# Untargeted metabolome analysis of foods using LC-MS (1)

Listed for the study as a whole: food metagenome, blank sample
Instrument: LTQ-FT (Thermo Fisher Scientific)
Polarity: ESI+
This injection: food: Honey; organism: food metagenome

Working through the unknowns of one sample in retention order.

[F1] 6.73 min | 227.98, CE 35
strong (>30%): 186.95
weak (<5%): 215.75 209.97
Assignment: Likely inorganic or metal-containing ion.

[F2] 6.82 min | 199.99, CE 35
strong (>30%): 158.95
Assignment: Likely inorganic or metal-containing ion.

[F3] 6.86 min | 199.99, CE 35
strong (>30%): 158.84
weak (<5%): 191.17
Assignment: Likely inorganic or metal-containing ion.

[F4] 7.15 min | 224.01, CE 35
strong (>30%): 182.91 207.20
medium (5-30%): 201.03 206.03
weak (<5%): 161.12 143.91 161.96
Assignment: Likely inorganic or metal-containing ion. This scan alone may not settle the call.

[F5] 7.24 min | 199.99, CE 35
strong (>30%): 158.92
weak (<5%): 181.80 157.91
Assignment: Likely inorganic or metal-containing ion.

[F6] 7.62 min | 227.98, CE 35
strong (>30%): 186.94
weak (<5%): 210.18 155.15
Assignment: Likely inorganic or metal-containing ion.

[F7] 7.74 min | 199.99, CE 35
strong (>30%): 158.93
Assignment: Likely inorganic or metal-containing ion.

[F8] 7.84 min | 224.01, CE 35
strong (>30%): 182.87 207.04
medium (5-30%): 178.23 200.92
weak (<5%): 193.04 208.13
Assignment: Likely inorganic or metal-containing ion. This scan alone may not settle the call.

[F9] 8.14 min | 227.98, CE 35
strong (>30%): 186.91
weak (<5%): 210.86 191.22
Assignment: Likely inorganic or metal-containing ion.

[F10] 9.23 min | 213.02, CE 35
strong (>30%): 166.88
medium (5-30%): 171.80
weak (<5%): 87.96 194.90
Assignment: Likely inorganic or metal-containing ion.

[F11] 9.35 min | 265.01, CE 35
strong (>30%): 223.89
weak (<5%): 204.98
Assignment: Likely inorganic or metal-containing ion. This scan alone may not settle the call.

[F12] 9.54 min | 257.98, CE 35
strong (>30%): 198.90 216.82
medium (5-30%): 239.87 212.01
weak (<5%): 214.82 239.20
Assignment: Likely inorganic or metal-containing ion.

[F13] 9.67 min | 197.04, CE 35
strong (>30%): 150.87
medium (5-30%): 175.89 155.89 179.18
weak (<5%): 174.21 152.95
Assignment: Likely inorganic or metal-containing ion.

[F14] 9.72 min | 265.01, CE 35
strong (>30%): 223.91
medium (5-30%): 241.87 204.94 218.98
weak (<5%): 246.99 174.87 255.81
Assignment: Likely inorganic or metal-containing ion.

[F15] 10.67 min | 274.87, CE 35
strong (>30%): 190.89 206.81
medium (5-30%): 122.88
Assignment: Likely inorganic or metal-containing ion.

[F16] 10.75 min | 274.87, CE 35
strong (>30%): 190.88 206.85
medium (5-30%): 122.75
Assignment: Likely inorganic or metal-containing ion. This scan alone may not settle the call.
